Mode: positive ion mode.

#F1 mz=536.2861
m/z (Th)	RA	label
81.0333	72	C5H5O+
81.0701	74	C6H9+
93.0698	97	C7H9+
95.0491	75	C6H7O+
98.0600	726	C5H8NO+
99.0441	158	C5H7O2+
109.0648	76	C7H9O+
110.0965	176	C7H12N+
128.1072	160	C7H14NO+
133.1015	80	C10H13+
150.0912	96	C9H12NO+
154.0865	507	C8H12NO2+
162.0913	83	C10H12NO+
208.1336	159	C12H18NO2+
268.1552	187	C14H22NO4+
318.2077	179	C19H28NO3+
458.2555	134	C26H36NO6+ loss of C2H6O3
476.2661	999	C26H38NO7+ loss of C2H4O2
ID: [M+H]+ of C28H41NO9; a weak lead is Thailanstatin A, CC(=O)OC(C)C=CC(=O)NC1CC(C)C(CC=C(C)C=CC2OC(CC(=O)O)CC3(CO3)C2O)OC1C or something close to it. Estimated probability 0.51. Eluted at 7.1 min.
Ranked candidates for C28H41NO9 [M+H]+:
  Thailanstatin A, CC(=O)OC(C)C=CC(=O)NC1CC(C)C(CC=C(C)C=CC2OC(CC(=O)O)CC3(CO3)C2O)OC1C: 35%
  something else: 65%

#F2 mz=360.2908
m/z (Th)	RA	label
91.0541	999	C7H7+
131.9107	51
164.9758	55
268.2281	265	C16H30NO2+ loss of C7H8
283.7232	57
295.1690	72
360.2917	298	C23H38NO2+ precursor
ID: Likely formula C23H37NO2 ([M+H]+, ion C23H38NO2+). Estimated probability 0.80. Eluted at 7.5 min.
Ranked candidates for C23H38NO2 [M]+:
  benzyl-dimethyl-(11-prop-2-enoyloxyundecyl)azanium, C=CC(=O)OCCCCCCCCCCC[N+](C)(C)Cc1ccccc1: 11%
  something else: 89%

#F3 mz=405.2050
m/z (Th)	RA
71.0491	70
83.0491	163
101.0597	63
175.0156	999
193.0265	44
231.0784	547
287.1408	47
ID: By mass alone: 101.0597 C5H9O2+, 83.0491 C5H7O+, 71.0491 C4H7O+. Tentative formulas, best first: C19H34O7P+ (score 0.38, explains 89%); C24H30NaO4+ (score 0.11, explains 89%). Eluted at 7.0 min.

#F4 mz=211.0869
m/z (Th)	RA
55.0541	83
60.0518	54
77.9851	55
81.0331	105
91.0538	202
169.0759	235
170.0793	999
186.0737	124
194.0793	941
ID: Ion formula C13H11N2O+; adduct and structure open. Some main peaks are unassigned, so the spectrum may be mixed. Eluted at 7.8 min.

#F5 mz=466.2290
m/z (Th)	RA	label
69.0333	999	C4H5O+
87.0439	187	C4H7O2+
105.0544	30
155.0703	119	C8H11O3+
173.0812	53	C8H13O4+
191.0915	22
259.1186	51	C12H19O6+
ID: Tentatively CC(O)CC(=O)OC(C)CC(=O)OC(C)CC(=O)OC(C)CC(=O)OC(C)CC(=O)O (C20H32O11, [M+NH4]+). Estimated probability 0.68. Eluted at 6.9 min.
Ranked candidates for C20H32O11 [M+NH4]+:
  CC(O)CC(=O)OC(C)CC(=O)OC(C)CC(=O)OC(C)CC(=O)OC(C)CC(=O)O: 68%
  something else: 32%

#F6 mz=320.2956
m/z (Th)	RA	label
91.0542	999	C7H7+
228.2332	257
320.2963	273	C21H38NO+ precursor
ID: Likely formula C21H38NO ([M]+, ion C21H38NO+). Estimated probability 0.93. Eluted at 7.1 min.
Ranked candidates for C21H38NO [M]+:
  benzyl-(2-hydroxydodecyl)-dimethylazanium, CCCCCCCCCCC(O)C[N+](C)(C)Cc1ccccc1: 30%
  benzyl-(11-hydroxydodecyl)-dimethylazanium, CC(O)CCCCCCCCCC[N+](C)(C)Cc1ccccc1: 11%
  benzyl-(12-hydroxydodecyl)-dimethylazanium, C[N+](C)(CCCCCCCCCCCCO)Cc1ccccc1: 4%
  benzyl-(7-hydroxydodecyl)-dimethylazanium, CCCCCC(O)CCCCCC[N+](C)(C)Cc1ccccc1: 4%
  something else: 51%

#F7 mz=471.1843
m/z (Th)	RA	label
195.0629	615	C8H12NaO4+
213.0736	430	C8H14NaO5+
227.0896	31
281.1001	999	C12H18NaO6+ loss of C8H14O5
299.1107	579	C12H20NaO7+ loss of C8H12O4
367.1364	258	C16H24NaO8+ loss of C4H8O3
385.1470	200	C16H26NaO9+ loss of C4H6O2
471.1841	491	C20H32NaO11+ precursor
ID: Likely CC(O)CC(=O)OC(C)CC(=O)OC(C)CC(=O)OC(C)CC(=O)OC(C)CC(=O)O (C20H32O11, [M+Na]+). Estimated probability 0.78. Eluted at 6.9 min.
Ranked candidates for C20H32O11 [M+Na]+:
  CC(O)CC(=O)OC(C)CC(=O)OC(C)CC(=O)OC(C)CC(=O)OC(C)CC(=O)O: 78%
  something else: 22%

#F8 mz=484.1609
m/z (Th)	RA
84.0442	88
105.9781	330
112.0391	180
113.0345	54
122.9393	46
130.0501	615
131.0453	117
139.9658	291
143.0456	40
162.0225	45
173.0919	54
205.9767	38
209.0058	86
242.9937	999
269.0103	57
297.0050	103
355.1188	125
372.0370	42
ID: Mass differences fit C5H7NO3 to 355.1188. By mass alone: 173.0919 C7H13N2O3+, 130.0501 C5H8NO3+, 113.0345 C4H5N2O2+, 112.0391 C5H6NO2+, 84.0442 C4H6NO+. Eluted at 7.2 min.

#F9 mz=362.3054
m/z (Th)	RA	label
91.0541	999	C7H7+
97.0646	98	C6H9O+
209.1903	55	C14H25O+ loss of C9H15NO
270.2440	266
312.3789	22
362.3070	383	C23H40NO2+ precursor
ID: [M]+ of C23H40NO2; a weak lead is C[N+](C)(CCCCCCCCCCCCCC(=O)O)Cc1ccccc1 or something close to it. Estimated probability 0.56. Eluted at 8.0 min.
Ranked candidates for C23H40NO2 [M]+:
  C[N+](C)(CCCCCCCCCCCCCC(=O)O)Cc1ccccc1: 56%
  Benzyl-(1-ethoxycarbonyl-undecyl)-dimethyl-ammonium, CCCCCCCCCCC(C(=O)OCC)[N+](C)(C)Cc1ccccc1: 3%
  something else: 41%

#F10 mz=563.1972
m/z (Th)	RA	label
81.0694	39	C6H9+
223.1048	96
258.3037	35
271.1418	47	C14H20N2NaO2+
318.0713	52
335.0881	111
337.1012	49
363.0825	149	C17H19N2O3S2+
398.1720	65
418.1310	64
446.1186	149
464.1300	647
517.2122	51
563.1994	999	C24H36N4NaO6S2+ precursor
ID: [M+Na]+ of C24H36N4O6S2; probably Romidepsin, CC=C1NC(=O)C2CSSCCC=CC(CC(=O)NC(C(C)C)C(=O)N2)OC(=O)C(C(C)C)NC1=O or a near isomer. Estimated probability 0.84. Eluted at 7.7 min.
Ranked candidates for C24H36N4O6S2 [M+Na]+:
  Romidepsin, CC=C1NC(=O)C2CSSCCC=CC(CC(=O)NC(C(C)C)C(=O)N2)OC(=O)C(C(C)C)NC1=O: 25%
  CC=C1NC(=O)C2CSSCCC=CC(COC(=O)C(C(C)C)NC1=O)C(=O)NC(C(C)C)C(=O)N2: 4%
  something else: 71%

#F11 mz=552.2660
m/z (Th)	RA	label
87.0439	754	C4H7O2+
105.0545	140	C4H9O3+
155.0703	999	C8H11O3+
173.0809	262	C8H13O4+
182.0878	21
191.0916	125	C8H15O5+
241.1078	113	C12H17O5+
259.1184	375	C12H19O6+
277.1296	113	C15H19NO4+•
283.1077	24
345.1557	187	C16H25O8+
363.1671	100
431.1967	47
449.2065	28
479.5739	22
ID: Likely CC(O)CC(=O)OC(C)CC(=O)OC(C)CC(=O)OC(C)CC(=O)OC(C)CC(=O)OC(C)CC(=O)O (C24H38O13, [M+NH4]+). Class: Carboxylic acids and derivatives. Estimated probability 0.76. Eluted at 7.7 min.
Ranked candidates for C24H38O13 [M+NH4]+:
  CC(O)CC(=O)OC(C)CC(=O)OC(C)CC(=O)OC(C)CC(=O)OC(C)CC(=O)OC(C)CC(=O)O: 76%
  something else: 24%

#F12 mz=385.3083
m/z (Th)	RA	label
114.0913	999	C6H12NO+
132.1020	84	C6H14NO2+
227.1759	81	C12H23N2O2+ loss of C9H18O2
228.1599	256	C12H22NO3+ loss of C9H19NO
245.1865	209	C12H25N2O3+ loss of C9H16O
253.2279	40	C15H29N2O+ loss of C6H12O3
385.3069	51	C21H41N2O4+ precursor
ID: [M+H]+ of C21H40N2O4; a weak lead is 6-[6-(nonanoylamino)hexanoylamino]hexanoic acid, CCCCCCCCC(=O)NCCCCCC(=O)NCCCCCC(=O)O or something close to it. Estimated probability 0.52. Eluted at 7.7 min.
Ranked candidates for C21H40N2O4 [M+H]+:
  6-[6-(nonanoylamino)hexanoylamino]hexanoic acid, CCCCCCCCC(=O)NCCCCCC(=O)NCCCCCC(=O)O: 41%
  something else: 59%

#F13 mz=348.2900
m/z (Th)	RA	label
91.0541	999	C7H7+
136.0619	123
256.2280	261	C15H30NO2+ loss of C7H8
348.2910	277	C22H38NO2+ precursor
ID: Likely formula C22H38NO2 ([M]+, ion C22H38NO2+). Estimated probability 0.87. Eluted at 7.5 min.
Ranked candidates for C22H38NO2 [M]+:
  C[N+](C)(CCCCCCCCCCCCC(=O)O)Cc1ccccc1 (in silico): 14%
  something else: 86%

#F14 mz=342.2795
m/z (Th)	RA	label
91.0541	999	C7H7+
211.0823	50
250.2175	422	C16H28NO+ loss of C7H8
251.9507	49
342.2805	480	C23H36NO+ precursor
ID: Likely formula C23H35NO ([M+H]+, ion C23H36NO+). Estimated probability 0.80. Eluted at 7.0 min.
Ranked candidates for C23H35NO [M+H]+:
  1-(8-benzyl-8-azabicyclo[3.2.1]octan-3-yl)nonan-1-one, CCCCCCCCC(=O)C1CC2CCC(C1)N2Cc1ccccc1: 30%
  1-(9-benzyl-9-azabicyclo[3.3.1]nonan-3-yl)octan-1-one, CCCCCCCC(=O)C1CC2CCCC(C1)N2Cc1ccccc1: 27%
  9-benzyl-7-nonyl-3-oxa-9-azabicyclo[3.3.1]non-6-ene, CCCCCCCCCC1=CC2COCC(C1)N2Cc1ccccc1: 6%
  something else: 37%

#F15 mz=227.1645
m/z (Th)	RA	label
55.0541	689	C4H7+ loss of C9H16O3
57.0698	265	C4H9+ loss of C9H14O3
67.0541	833	C5H7+ loss of C8H16O3
69.0698	467	C5H9+ loss of C8H14O3
79.0542	439	C6H7+ loss of C7H16O3
81.0697	774	C6H9+ loss of C7H14O3
83.0490	196	C5H7O+ loss of C8H16O2
83.0856	155	C6H11+ loss of C7H12O3
91.0541	478	C7H7+ loss of C6H16O3
93.0698	558	C7H9+ loss of C6H14O3
95.0855	999	C7H11+ loss of C6H12O3
97.0646	158	C6H9O+ loss of C7H14O2
107.0854	365	C8H11+ loss of C5H12O3
109.0651	158	C7H9O+ loss of C6H14O2
109.1012	345	C8H13+ loss of C5H10O3
111.0803	155	C7H11O+ loss of C6H12O2
121.1013	135	C9H13+ loss of C4H10O3
227.1638	154	C13H23O3+ precursor
ID: Likely formula C13H22O3 ([M+H]+, ion C13H23O3+). Estimated probability 0.86. Eluted at 7.5 min.

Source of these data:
Organism or sample type: Burkholderia
Mass spectrometer: Orbitrap ID-X
Study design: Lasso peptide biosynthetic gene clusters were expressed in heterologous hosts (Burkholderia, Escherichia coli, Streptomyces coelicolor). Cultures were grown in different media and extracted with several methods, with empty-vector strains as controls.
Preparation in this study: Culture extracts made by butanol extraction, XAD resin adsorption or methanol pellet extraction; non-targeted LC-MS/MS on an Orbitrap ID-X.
Method: Orbitrap ID-X LC-MS/MS
Medium: M20
Extract: methanol pellet extraction
Title: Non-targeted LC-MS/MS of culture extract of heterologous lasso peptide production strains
